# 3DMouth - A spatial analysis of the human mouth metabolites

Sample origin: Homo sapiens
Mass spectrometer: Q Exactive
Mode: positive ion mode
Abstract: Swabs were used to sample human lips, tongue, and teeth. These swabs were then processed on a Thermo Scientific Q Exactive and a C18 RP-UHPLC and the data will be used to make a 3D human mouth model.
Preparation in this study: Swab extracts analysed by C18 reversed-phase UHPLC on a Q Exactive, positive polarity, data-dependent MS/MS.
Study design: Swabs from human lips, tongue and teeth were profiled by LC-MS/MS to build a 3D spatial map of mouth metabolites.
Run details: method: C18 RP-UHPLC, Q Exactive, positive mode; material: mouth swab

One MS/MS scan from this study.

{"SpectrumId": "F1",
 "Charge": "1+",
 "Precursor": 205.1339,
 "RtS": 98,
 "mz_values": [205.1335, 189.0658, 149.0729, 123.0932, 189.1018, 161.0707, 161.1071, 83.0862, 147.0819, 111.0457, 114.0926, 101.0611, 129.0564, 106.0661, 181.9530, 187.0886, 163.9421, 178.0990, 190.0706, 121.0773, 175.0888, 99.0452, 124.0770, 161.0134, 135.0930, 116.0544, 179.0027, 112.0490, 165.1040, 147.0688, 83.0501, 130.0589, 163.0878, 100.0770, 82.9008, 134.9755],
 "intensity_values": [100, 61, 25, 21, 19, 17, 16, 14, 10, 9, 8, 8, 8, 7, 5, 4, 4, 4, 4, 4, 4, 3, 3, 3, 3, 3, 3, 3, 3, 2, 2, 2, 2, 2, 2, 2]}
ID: Tentative composition C12H17N2O+. (p = 0.72).
Peak assignments: 205.1335 = precursor; 189.1018 = C11H13N2O+; 175.0888 = C10H11N2O+; 165.1040 = C9H13N2O+; 161.1071 = C10H13N2+; 161.0707 = C9H9N2O+; 149.0729 = C8H9N2O+; 147.0819 = C10H11O+; 135.0930 = C8H11N2+; 124.0770 = C7H10NO+; 123.0932 = C7H11N2+; 121.0773 = C7H9N2+; 114.0926 = C6H12NO+; 106.0661 = C7H8N+; 83.0862 = C6H11+
